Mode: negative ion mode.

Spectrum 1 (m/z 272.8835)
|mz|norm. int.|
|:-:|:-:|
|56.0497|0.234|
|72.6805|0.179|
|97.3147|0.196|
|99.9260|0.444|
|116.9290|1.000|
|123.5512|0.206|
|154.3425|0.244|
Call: Likely inorganic or metal-containing ion. This scan alone may not settle the call. It comes off at 10.9 min. Energy setting: 77.

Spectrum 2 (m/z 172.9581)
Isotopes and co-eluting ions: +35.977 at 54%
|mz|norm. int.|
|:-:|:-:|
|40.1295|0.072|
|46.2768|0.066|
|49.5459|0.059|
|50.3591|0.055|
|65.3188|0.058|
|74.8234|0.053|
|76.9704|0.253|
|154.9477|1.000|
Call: Tentative composition C2H5O5S2-. This scan alone may not settle the call. It comes off at 10.9 min. Energy setting: 77.
Annotated peaks: 154.9477 C2H3O4S2- (H2O lost); 76.9704 CHO2S- (CH4O3S lost)

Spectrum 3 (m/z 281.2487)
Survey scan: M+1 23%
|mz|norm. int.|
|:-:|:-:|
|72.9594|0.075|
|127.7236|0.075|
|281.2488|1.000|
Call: Composition C18H33O2-; not identified further. This scan alone may not settle the call. It comes off at 10.8 min. Energy setting: 77.

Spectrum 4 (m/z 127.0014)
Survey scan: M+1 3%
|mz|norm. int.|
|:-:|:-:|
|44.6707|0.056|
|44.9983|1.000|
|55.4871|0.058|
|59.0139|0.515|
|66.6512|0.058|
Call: Probably not a sample metabolite as such: salt cluster ion, C3H4O4Na-. It comes off at 10.8 min. Energy setting: 77.

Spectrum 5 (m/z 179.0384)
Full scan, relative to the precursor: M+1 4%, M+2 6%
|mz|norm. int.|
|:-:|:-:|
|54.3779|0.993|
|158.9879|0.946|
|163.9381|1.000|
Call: Tentative composition C6H11O4S-. Another ion of the same compound would help confirm this. Much of the strong signal is not assigned to this ion. It comes off at 10.9 min. Energy setting: 77.

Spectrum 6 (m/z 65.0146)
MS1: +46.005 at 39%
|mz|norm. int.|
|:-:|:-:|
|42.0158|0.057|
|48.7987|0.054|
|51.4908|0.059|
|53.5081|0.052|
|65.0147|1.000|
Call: Composition C3HN2-; not identified further. This scan alone may not settle the call. It comes off at 10.8 min. Energy setting: 77.

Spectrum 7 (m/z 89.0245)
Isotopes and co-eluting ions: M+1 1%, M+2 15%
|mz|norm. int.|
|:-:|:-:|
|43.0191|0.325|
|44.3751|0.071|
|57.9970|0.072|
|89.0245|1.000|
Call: Composition C3H5O3-; not identified further. This scan alone may not settle the call. It comes off at 10.9 min. Energy setting: 77.
Annotated peaks: 89.0245 C3H5O3- (precursor); 43.0191 C2H3O- (CH2O2 lost)

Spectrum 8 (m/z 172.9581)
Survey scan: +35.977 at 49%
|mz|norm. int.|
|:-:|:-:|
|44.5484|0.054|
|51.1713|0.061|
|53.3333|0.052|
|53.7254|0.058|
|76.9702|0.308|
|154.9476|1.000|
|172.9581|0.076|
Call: Likely inorganic or metal-containing ion. This scan alone may not settle the call. It comes off at 10.8 min. Energy setting: 77.

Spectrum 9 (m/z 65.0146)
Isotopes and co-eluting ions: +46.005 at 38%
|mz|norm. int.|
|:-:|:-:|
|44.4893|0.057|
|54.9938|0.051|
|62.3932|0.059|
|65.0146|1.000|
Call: Composition C3HN2-; not identified further. This scan alone may not settle the call. It comes off at 10.8 min. Energy setting: 77.

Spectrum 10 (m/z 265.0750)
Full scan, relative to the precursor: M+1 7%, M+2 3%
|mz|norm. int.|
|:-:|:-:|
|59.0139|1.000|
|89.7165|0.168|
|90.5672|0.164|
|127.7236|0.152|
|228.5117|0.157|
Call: Likely formula C10H18O6S ([M-H]-, ion C10H17O6S-). This scan alone may not settle the call. It comes off at 10.8 min. Energy setting: 77.
Annotated peaks: 59.0139 C2H3O2-

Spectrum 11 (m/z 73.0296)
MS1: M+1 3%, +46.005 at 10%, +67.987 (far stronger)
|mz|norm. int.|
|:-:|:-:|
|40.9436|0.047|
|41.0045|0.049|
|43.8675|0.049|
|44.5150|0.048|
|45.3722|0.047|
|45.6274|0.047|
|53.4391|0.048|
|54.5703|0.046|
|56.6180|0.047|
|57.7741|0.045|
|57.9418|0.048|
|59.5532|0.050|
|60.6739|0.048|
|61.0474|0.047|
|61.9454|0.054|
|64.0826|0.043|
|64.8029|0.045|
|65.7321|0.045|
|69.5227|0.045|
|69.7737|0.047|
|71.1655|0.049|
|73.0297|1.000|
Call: Composition C3H5O2-; not identified further. It comes off at 10.9 min. Energy setting: 77.

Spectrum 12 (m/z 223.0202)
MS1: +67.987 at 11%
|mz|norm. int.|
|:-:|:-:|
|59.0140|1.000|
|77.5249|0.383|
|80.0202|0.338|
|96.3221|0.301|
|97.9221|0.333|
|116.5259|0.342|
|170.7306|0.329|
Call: Probably not a sample metabolite as such: salt cluster ion, C6H9O6Na2-. This scan alone may not settle the call. It comes off at 10.8 min. Energy setting: 77.

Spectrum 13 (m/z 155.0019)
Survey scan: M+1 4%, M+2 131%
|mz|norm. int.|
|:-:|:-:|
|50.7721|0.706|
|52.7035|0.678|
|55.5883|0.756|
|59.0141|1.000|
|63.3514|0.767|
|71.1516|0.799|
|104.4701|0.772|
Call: Composition C3H7O5S-; not identified further. This scan alone may not settle the call. It comes off at 10.8 min. Energy setting: 77.

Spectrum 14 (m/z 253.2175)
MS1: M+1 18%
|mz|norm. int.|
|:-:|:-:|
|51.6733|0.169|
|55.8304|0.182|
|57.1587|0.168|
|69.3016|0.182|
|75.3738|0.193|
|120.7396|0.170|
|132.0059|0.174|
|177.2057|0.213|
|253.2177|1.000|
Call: Composition C16H29O2-; not identified further. This scan alone may not settle the call. Much of the strong signal is not assigned to this ion. It comes off at 10.8 min. Energy setting: 77.

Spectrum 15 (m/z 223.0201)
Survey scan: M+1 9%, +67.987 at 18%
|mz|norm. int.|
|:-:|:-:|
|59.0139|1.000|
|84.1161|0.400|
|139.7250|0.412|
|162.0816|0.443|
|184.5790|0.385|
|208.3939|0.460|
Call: Probably not a sample metabolite as such: salt cluster ion, C6H9O6Na2-. This scan alone may not settle the call. It comes off at 10.8 min. Energy setting: 77.

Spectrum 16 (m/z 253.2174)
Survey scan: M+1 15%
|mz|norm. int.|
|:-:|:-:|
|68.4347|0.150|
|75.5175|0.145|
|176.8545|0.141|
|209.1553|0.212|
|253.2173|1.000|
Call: Composition C16H29O2-; not identified further. This scan alone may not settle the call. It comes off at 10.8 min. Energy setting: 77.

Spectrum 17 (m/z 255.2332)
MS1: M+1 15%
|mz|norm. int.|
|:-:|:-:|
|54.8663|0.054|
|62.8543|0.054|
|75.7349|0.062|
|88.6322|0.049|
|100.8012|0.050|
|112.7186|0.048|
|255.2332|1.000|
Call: Composition C16H31O2-; not identified further. This scan alone may not settle the call. It comes off at 10.9 min. Energy setting: 77.

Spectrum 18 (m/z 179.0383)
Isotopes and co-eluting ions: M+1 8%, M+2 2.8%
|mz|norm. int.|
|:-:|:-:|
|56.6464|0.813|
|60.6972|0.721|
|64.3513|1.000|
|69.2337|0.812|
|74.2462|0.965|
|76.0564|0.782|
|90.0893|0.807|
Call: Tentative composition C6H11O4S-. Another ion of the same compound would help confirm this. Much of the strong signal is not assigned to this ion. It comes off at 10.8 min. Energy setting: 77.

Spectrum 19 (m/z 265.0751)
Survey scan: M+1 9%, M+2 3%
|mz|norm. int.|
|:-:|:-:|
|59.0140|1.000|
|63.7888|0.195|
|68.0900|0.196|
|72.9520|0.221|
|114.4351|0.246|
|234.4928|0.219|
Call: Tentative composition C10H17O6S-. Much of the strong signal is not assigned to this ion. It comes off at 10.8 min. Energy setting: 77.

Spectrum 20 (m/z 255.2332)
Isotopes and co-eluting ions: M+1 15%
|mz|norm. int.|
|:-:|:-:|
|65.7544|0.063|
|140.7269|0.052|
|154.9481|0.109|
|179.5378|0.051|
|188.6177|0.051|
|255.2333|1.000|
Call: Composition C16H31O2-; not identified further. This scan alone may not settle the call. It comes off at 10.8 min. Energy setting: 77.

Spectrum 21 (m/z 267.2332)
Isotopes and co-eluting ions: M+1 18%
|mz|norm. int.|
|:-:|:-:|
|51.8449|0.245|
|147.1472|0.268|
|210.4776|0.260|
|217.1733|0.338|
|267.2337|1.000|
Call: Tentative composition C17H31O2-. This scan alone may not settle the call. Much of the strong signal is not assigned to this ion. It comes off at 10.8 min. Energy setting: 77.

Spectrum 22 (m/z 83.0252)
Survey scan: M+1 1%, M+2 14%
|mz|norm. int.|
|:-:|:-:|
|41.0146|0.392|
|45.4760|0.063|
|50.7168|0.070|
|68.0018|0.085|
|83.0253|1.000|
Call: Likely formula C3H4N2O ([M-H]-, ion C3H3N2O-). It comes off at 10.9 min. Energy setting: 77.
Annotated peaks: 83.0253 C3H3N2O- (precursor); 68.0018 C2N2O-•
Ranked candidates for C3H4N2O [M-H]-: 0.43 N-cyanoacetamide, CC(=O)NC#N; 0.57 other

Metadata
Acquired on: Thermo Orbitrap Exploris 240
Sample: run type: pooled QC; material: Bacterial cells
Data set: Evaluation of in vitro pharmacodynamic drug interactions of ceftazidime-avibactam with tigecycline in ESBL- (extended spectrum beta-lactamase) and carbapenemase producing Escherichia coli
